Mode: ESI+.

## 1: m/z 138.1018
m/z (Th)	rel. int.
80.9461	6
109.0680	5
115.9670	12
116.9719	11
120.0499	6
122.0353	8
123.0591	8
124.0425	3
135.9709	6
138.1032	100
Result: Tentative composition C7H12N3+. This scan alone may not settle the call. Retention time: 13.2 min.

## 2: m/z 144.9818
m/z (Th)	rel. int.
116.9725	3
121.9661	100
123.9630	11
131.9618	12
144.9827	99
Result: Reads as inorganic or metal-containing ion. Confidence 0.80. Retention time: 13.4 min.

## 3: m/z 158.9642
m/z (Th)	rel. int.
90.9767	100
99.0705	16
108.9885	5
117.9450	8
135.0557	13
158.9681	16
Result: Probably not a sample metabolite as such: salt cluster ion, C2H2O4Na3+. This scan alone may not settle the call. Confidence 0.95. Retention time: 13.4 min.

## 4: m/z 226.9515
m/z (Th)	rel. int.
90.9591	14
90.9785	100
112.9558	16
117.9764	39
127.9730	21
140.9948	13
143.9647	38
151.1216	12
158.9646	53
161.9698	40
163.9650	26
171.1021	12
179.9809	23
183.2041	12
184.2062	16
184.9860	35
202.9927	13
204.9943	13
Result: Reads as inorganic or metal-containing ion. This scan alone may not settle the call. Confidence 0.78. Retention time: 13.5 min.

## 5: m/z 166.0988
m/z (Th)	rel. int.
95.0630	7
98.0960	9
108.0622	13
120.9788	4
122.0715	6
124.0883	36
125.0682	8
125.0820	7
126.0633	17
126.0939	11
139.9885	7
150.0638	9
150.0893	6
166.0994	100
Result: Neutral losses: C2H2O to 124.0883. Low-mass fragments fit 98.0960 C6H12N+. Retention time: 13.5 min.

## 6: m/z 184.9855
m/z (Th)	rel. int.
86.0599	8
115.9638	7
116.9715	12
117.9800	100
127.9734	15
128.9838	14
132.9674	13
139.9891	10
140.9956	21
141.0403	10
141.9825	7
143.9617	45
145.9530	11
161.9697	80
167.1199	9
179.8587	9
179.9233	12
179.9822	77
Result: Reads as inorganic or metal-containing ion. Confidence 0.80. Retention time: 13.5 min.

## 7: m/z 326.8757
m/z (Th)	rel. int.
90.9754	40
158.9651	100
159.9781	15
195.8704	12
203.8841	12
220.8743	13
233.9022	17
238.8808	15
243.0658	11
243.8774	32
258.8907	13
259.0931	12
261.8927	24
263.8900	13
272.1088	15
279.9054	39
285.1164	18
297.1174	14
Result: Reads as inorganic or metal-containing ion. This scan alone may not settle the call. Confidence 0.78. Retention time: 13.5 min.

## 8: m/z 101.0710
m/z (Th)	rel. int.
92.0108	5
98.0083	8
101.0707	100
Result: Tentative composition C4H9N2O+. This scan alone may not settle the call. Retention time: 13.6 min.

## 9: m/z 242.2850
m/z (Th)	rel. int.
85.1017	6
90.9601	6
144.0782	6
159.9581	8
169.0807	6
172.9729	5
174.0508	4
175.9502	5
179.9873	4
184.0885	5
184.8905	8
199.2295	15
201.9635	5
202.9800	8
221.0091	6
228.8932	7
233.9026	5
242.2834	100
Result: Tentative composition C16H36N+. Retention time: 13.6 min.

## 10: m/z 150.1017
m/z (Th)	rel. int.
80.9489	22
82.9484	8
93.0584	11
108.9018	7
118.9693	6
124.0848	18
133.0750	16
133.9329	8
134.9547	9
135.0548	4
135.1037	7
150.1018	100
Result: Composition C8H12N3+; not identified further. This scan alone may not settle the call. Retention time: 13.7 min.

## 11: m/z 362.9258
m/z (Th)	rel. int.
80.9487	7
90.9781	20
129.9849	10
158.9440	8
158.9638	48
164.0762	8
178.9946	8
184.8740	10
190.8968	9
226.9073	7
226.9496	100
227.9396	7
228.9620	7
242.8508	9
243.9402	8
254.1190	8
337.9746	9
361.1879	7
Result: Reads as inorganic or metal-containing ion. This scan alone may not settle the call. Confidence 0.78. Retention time: 13.8 min.

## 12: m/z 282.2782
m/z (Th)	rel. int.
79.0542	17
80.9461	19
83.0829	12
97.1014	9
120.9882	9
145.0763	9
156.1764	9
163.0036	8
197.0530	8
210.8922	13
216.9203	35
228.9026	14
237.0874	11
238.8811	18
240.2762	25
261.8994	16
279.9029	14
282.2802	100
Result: Tentative composition C18H36NO+. This scan alone may not settle the call. Some main peaks are unassigned, so the spectrum may be mixed. Retention time: 13.9 min.

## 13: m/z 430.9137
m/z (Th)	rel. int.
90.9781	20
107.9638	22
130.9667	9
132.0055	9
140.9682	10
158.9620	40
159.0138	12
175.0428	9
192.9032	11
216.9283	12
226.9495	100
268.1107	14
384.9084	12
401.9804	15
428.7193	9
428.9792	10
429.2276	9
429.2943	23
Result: Reads as inorganic or metal-containing ion. This scan alone may not settle the call. Confidence 0.78. Retention time: 13.9 min.

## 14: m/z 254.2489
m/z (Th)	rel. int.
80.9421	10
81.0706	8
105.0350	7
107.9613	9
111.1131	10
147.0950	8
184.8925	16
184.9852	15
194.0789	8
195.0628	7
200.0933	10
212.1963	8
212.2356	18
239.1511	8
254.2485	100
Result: Tentative composition C16H32NO+. This scan alone may not settle the call. Retention time: 13.9 min.

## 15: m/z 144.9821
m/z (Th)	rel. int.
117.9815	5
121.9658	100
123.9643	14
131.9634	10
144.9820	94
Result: Reads as inorganic or metal-containing ion. Confidence 0.80. Retention time: 13.9 min.

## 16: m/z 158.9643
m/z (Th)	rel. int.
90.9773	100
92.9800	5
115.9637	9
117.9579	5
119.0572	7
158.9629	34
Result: Probably not a sample metabolite as such: salt cluster ion, C2H2O4Na3+. This scan alone may not settle the call. Confidence 0.94. Retention time: 14.0 min.

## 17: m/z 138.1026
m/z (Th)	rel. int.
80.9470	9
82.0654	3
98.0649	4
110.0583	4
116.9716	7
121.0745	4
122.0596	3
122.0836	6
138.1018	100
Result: Tentative composition C7H12N3+. Retention time: 14.0 min.

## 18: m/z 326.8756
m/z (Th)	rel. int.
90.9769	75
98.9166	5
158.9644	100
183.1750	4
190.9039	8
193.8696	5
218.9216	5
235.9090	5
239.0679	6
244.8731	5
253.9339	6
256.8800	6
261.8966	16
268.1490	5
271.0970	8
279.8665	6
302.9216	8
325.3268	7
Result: Probably not a sample metabolite as such: salt cluster ion, C2H6O6Cl2Na4K+. This scan alone may not settle the call. Confidence 0.93. Retention time: 14.0 min.

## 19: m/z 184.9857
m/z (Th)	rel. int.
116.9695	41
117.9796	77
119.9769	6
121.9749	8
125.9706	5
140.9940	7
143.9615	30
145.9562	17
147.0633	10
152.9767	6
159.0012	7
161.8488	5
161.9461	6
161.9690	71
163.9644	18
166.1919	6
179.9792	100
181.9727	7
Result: Reads as inorganic or metal-containing ion. Confidence 0.80. Retention time: 14.1 min.

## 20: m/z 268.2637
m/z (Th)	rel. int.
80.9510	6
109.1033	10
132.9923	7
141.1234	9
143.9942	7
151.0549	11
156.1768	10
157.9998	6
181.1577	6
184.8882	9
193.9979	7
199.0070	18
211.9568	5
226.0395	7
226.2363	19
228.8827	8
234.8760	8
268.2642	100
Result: Tentative composition C17H34NO+. This scan alone may not settle the call. Retention time: 14.1 min.

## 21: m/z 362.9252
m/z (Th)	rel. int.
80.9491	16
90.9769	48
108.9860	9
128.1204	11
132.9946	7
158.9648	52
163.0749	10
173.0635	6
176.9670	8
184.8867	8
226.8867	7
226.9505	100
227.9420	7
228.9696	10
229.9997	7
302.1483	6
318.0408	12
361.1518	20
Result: Reads as inorganic or metal-containing ion. Confidence 0.80. Retention time: 14.1 min.

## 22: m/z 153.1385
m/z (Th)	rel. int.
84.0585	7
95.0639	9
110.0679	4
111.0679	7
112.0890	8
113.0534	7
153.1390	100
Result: Tentative composition C9H17N2+. This scan alone may not settle the call. Retention time: 14.1 min.

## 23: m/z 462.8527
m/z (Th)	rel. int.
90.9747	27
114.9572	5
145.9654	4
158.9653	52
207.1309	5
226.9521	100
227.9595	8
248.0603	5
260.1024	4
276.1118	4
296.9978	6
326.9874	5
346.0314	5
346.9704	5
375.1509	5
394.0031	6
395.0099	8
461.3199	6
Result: Reads as inorganic or metal-containing ion. Confidence 0.80. Retention time: 14.2 min.

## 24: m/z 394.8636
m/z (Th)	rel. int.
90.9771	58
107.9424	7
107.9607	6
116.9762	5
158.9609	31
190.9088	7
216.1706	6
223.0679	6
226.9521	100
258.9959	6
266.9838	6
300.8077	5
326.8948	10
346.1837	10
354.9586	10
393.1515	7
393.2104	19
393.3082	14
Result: Reads as inorganic or metal-containing ion. Confidence 0.80. Retention time: 14.2 min.

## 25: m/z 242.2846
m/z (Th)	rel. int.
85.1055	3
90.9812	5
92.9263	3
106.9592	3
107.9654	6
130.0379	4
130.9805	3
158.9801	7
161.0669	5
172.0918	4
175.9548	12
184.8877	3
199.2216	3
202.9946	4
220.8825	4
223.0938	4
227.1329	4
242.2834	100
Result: Tentative composition C16H36N+. Retention time: 14.2 min.

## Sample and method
Sample origin: Citrus sinensis
MS platform: maXis 4G
Preparation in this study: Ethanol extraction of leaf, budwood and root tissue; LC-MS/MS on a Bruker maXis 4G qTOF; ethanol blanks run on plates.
This injection: strain: Hamlin scion; extract: ethanol; genotype: rootstock Swingle; setting: orchard grove; material: Leaf; disease rating: 3.5; health: Sick
Dataset: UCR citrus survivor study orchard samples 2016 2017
